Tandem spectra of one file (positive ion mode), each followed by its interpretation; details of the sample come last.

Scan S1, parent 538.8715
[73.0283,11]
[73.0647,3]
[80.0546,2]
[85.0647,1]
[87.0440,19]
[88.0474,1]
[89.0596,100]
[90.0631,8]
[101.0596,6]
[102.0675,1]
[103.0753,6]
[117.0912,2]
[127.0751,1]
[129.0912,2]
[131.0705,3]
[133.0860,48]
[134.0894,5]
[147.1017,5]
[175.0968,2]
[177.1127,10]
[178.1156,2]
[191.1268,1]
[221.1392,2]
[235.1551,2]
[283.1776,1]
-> Fragments with one fitting formula: 89.0596 C4H9O2+, 87.0440 C4H7O2+, 73.0283 C3H5O2+. Commonly read as 89.0596 (polyethylene glycol unit), though other structures fit. RT 6.7 min.

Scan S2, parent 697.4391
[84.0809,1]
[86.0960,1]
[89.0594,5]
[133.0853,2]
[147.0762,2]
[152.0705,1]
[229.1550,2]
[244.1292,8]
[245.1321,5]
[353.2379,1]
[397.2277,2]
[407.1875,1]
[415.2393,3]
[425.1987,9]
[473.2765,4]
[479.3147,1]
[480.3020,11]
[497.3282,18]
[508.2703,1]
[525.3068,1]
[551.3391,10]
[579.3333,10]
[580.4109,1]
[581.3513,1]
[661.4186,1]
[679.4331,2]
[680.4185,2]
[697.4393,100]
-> Fragments with one fitting formula: 147.0762 C5H11N2O3+, 89.0594 C4H9O2+, 86.0960 C5H12N+. Commonly read as 89.0594 (polyethylene glycol unit), though other structures fit. RT 6.8 min.

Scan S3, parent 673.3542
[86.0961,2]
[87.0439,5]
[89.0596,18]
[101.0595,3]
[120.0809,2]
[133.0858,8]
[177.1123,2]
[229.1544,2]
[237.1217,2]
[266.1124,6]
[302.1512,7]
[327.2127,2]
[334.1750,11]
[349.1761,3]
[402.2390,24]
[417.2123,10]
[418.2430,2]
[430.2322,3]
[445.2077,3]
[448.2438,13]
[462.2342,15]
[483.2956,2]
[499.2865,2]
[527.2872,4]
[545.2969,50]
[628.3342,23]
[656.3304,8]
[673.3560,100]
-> Best ion formula, uncertain: C31H50N6NaO9+. RT 6.8 min.

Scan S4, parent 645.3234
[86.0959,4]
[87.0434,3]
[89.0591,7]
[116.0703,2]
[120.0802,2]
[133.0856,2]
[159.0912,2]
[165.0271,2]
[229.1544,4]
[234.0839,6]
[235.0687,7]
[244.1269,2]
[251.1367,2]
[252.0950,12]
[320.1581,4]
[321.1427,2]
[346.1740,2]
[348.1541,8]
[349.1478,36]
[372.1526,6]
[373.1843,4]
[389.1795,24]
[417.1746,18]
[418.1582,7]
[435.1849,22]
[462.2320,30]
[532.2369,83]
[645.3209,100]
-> Assigned ions: 532.2369 C23H35N5NaO8+, 462.2320 C20H33N5NaO6+, 235.0687 C9H12N2NaO4+, 89.0591 C4H9O2+. Likely formula C29H46N6O9 ([M+Na]+, ion C29H46N6NaO9+). RT 6.0 min.

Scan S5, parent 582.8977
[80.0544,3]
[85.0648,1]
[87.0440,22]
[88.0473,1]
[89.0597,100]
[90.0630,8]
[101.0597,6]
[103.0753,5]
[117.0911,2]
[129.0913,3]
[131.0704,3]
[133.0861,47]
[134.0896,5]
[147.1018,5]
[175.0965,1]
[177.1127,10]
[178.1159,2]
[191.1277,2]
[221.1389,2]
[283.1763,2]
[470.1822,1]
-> Fragments with one fitting formula: 101.0597 C5H9O2+, 89.0597 C4H9O2+, 87.0440 C4H7O2+. Commonly read as 89.0597 (polyethylene glycol unit), though other structures fit. RT 6.8 min.

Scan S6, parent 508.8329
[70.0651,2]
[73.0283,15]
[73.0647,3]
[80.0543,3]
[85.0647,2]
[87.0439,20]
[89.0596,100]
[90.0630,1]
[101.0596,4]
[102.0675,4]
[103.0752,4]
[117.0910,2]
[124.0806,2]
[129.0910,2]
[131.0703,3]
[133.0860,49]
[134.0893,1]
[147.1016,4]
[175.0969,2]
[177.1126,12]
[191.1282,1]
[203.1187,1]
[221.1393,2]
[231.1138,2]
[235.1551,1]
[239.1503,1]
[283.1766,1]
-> Fragments with one fitting formula: 89.0596 C4H9O2+, 87.0439 C4H7O2+, 73.0283 C3H5O2+. Commonly read as 89.0596 (polyethylene glycol unit), though other structures fit. RT 6.3 min.

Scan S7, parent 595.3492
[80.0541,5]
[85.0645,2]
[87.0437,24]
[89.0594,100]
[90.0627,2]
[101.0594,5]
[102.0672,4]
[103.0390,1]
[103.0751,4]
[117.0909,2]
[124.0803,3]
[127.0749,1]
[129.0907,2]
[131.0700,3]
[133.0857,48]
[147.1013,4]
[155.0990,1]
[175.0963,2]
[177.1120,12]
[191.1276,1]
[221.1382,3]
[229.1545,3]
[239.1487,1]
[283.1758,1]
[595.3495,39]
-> Formula candidates: C32H51O10+ (87% of fragment height). Under C32H51O10+: peaks explained: 177.1120 C8H17O4+, 101.0594 C5H9O2+, 89.0594 C4H9O2+, 87.0437 C4H7O2+. RT 6.8 min.

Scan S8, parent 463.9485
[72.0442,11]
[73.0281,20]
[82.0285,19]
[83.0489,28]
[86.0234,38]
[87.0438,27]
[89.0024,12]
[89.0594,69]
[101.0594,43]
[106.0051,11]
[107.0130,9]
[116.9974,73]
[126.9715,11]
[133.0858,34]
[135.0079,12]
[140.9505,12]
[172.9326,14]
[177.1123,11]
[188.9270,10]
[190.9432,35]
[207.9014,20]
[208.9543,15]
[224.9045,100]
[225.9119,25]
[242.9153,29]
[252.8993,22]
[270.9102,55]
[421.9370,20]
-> Precursor loses C2H2O to 421.9370. Fragments with one fitting formula: 89.0594 C4H9O2+, 87.0438 C4H7O2+, 86.0234 C3H4NO2+. Commonly read as 89.0594 (polyethylene glycol unit), though other structures fit. RT 6.8 min.

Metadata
Organism or sample type: Escherichia coli
Mass spectrometer: Orbitrap ID-X
Study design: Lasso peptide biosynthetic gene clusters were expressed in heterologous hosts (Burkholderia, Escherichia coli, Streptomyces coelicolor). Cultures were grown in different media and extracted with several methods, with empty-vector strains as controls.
Method: Orbitrap ID-X LC-MS/MS
Extract: XAD resin
Project: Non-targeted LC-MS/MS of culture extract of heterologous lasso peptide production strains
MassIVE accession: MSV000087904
